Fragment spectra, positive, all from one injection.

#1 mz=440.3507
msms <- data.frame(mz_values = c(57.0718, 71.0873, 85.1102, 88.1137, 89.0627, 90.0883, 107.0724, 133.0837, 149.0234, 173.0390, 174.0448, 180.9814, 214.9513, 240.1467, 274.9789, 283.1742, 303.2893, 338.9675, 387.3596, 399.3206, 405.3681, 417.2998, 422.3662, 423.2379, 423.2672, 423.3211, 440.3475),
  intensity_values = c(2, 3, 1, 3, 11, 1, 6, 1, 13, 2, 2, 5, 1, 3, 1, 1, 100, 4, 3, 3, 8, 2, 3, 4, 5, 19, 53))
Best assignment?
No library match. Ranked ion formulas (unconfirmed): C24H46N3O4+ (score 0.26, explains 49%). Retention time: 4.1 min.

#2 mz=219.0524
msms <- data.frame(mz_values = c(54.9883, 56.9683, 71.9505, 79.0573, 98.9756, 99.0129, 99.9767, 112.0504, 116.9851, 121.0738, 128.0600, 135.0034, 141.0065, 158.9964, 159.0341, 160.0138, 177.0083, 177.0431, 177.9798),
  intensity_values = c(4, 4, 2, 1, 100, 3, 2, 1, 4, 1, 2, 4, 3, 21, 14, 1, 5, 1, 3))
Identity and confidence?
Reads as metal adduct ion. Retention time: 5.0 min.

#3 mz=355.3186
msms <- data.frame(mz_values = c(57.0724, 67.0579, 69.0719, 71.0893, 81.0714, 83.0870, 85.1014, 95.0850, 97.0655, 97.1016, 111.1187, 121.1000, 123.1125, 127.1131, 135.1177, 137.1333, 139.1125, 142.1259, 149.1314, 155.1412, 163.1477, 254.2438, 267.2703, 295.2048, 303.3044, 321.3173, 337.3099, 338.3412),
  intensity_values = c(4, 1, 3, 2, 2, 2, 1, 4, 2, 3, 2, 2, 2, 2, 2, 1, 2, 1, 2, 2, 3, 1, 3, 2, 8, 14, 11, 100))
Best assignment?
Ion formula probably C22H43O3+. Much of the strong signal is not assigned to this ion. Retention time: 4.7 min.

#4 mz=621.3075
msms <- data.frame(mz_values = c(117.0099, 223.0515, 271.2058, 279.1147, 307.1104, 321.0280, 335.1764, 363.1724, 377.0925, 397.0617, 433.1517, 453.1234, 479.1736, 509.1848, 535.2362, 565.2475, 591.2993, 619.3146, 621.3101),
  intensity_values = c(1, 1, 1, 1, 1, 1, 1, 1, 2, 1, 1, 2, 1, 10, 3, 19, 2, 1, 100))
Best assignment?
Ion formula probably C33H51O7P2+. Retention time: 5.0 min.
Peak assignments: m/z 223.0515 C11H12O3P+; m/z 279.1147 C15H20O3P+; m/z 321.0280 C11H15O7P2+; m/z 377.0925 C15H23O7P2+; m/z 433.1517 C19H31O7P2+; m/z 453.1234 C21H27O7P2+; m/z 479.1736 C24H33O6P2+; m/z 509.1848 C25H35O7P2+; m/z 535.2362 C28H41O6P2+; m/z 565.2475 C29H43O7P2+; m/z 591.2993 C32H49O6P2+; m/z 621.3101 precursor
Chance of each structure for C33H50O7P2 [M+H]+: CC(C)(C)c1ccc(OP2OCC3(CO2)COP(=O)(Oc2ccc(C(C)(C)C)cc2C(C)(C)C)OC3)c(C(C)(C)C)c1, p=0.39; other, p=0.61

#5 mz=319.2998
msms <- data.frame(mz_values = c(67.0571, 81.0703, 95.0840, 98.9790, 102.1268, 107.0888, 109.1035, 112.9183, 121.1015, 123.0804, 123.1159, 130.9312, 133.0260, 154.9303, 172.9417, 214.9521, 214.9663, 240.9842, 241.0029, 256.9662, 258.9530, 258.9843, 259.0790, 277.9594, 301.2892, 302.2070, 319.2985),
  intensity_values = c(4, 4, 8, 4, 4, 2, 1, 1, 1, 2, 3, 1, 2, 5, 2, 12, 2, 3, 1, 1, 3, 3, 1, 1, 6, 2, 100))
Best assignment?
Ion formula probably C22H39O+. Retention time: 3.9 min.

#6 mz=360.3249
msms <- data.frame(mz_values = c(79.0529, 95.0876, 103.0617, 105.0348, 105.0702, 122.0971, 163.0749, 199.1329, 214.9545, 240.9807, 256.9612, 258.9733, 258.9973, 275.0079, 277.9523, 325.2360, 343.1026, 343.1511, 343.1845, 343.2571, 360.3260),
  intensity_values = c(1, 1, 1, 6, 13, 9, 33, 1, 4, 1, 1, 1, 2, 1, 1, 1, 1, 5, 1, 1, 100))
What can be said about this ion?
Composition C24H42NO+; not identified further. Retention time: 3.9 min.

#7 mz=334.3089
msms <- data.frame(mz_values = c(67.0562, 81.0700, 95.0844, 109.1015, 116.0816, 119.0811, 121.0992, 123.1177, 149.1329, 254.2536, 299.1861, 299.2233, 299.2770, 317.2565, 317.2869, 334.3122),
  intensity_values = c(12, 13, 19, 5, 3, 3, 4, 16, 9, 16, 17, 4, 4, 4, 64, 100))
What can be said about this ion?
Composition C22H40NO+; not identified further. This scan alone may not settle the call. Retention time: 3.3 min.

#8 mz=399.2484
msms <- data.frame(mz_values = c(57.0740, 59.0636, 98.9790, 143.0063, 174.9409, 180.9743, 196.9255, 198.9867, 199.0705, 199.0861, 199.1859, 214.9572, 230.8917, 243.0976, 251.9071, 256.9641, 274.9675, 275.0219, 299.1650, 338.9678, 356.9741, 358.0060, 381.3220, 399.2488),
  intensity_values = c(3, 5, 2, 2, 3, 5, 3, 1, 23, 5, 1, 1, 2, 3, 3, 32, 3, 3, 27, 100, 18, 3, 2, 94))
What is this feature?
Ion formula probably C18H40O7P+. Much of the strong signal is not assigned to this ion. Retention time: 3.5 min.

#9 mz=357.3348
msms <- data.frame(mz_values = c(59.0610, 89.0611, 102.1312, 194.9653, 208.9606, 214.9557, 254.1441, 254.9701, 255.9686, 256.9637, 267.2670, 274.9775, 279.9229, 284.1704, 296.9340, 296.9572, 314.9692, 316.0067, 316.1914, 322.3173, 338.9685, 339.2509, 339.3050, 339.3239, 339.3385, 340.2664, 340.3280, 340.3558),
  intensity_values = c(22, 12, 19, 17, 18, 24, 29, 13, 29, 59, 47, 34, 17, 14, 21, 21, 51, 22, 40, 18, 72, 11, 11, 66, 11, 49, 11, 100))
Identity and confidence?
Ion formula probably C22H45O3+. This scan alone may not settle the call. Retention time: 4.9 min.

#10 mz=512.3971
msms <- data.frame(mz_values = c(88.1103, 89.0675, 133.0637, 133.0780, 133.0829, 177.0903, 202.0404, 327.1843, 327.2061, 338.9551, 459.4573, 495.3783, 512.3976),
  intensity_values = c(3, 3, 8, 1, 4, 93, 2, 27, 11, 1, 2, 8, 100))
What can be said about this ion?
Ion formula probably C29H54NO6+. This scan alone may not settle the call. Retention time: 3.8 min.
Peak assignments: m/z 177.0903 C11H13O2+; m/z 327.2061 C17H29NO5+•; m/z 512.3976 precursor

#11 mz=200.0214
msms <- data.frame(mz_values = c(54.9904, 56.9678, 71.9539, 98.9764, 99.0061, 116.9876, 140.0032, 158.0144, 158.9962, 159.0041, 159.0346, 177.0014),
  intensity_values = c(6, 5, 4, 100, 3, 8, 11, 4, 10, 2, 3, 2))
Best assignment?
Probably not a sample metabolite as such: calcium adduct ion, CaC6H10NO4+. Retention time: 5.1 min.

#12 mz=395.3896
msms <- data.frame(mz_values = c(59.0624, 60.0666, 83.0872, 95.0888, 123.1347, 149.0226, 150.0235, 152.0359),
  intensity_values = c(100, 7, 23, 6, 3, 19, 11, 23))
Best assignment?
Ion formula probably C26H51O2+. This scan alone may not settle the call. Retention time: 3.8 min.

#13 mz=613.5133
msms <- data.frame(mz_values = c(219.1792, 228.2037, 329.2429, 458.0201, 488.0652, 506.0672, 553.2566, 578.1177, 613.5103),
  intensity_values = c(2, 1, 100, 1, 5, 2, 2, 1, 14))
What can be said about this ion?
Ion formula probably C35H69N2O6+. Another ion of the same compound would help confirm this. Retention time: 3.2 min.
Peak assignments: m/z 329.2429 C17H33N2O4+; m/z 613.5103 precursor

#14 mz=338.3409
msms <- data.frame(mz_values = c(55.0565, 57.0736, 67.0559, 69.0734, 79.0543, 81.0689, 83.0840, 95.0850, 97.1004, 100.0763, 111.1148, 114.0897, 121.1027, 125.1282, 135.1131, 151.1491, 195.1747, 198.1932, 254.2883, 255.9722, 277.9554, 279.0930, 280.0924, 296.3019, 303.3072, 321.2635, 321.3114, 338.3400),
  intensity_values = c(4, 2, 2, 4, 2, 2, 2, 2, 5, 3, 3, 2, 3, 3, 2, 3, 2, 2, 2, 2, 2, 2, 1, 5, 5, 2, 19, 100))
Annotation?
Composition C22H44NO+; not identified further. Retention time: 3.1 min.

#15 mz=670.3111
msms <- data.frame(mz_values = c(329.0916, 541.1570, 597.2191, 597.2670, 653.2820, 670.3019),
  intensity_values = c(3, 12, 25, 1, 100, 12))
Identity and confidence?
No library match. Ranked ion formulas (unconfirmed): C36H43F3N3O6+ (score 0.11, explains 100%). Retention time: 3.7 min.

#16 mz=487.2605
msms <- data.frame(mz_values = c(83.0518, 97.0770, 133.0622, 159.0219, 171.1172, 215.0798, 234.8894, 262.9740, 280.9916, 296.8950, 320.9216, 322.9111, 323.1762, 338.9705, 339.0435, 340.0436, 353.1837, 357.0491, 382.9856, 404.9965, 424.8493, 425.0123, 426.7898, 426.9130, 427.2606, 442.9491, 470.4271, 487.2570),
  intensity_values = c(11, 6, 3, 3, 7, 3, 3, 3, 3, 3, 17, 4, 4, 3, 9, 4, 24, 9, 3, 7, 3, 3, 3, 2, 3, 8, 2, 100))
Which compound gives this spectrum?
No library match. No formula scored well. Low-mass fragments fit 171.1172 C13H15+, 97.0770 C5H9N2+. Retention time: 4.4 min.

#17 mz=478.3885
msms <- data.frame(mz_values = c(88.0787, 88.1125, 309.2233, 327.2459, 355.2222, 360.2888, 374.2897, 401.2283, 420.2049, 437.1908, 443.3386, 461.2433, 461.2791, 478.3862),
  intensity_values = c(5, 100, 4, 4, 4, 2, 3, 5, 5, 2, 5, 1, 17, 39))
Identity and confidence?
Composition C29H52NO4+; not identified further. This scan alone may not settle the call. Retention time: 3.2 min.
Peak assignments: m/z 88.1125 C5H14N+; m/z 478.3862 precursor

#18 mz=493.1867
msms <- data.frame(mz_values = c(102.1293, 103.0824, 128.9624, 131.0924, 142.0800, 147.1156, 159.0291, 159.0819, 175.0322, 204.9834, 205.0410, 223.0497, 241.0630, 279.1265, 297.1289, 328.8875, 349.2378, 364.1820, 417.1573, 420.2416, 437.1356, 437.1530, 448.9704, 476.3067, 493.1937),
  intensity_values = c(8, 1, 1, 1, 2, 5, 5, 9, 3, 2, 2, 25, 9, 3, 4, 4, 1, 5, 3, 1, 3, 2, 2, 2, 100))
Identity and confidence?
Ion formula probably C25H35O6P2+. This scan alone may not settle the call. Retention time: 4.6 min.

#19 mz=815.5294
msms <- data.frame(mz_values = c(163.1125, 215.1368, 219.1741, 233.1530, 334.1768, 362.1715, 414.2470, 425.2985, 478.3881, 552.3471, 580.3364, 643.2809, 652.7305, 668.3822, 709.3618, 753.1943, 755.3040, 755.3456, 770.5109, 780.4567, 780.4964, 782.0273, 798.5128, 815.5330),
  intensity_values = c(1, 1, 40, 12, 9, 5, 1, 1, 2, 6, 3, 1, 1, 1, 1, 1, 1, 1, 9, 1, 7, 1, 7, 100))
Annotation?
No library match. No formula scored well. Neutral losses: H2O + NH3 to 780.4964, CH3NO to 770.5109. Retention time: 4.6 min.

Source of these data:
Organism or sample type: Homo sapiens
Sample: clinical group: proliferative diabetic retinopathy; method: positive mode; material: vitreous body
Title: Metabolomics Workbench ST000699 - GNPS - Human vitreous amino acid & lipid analysis
Keywords: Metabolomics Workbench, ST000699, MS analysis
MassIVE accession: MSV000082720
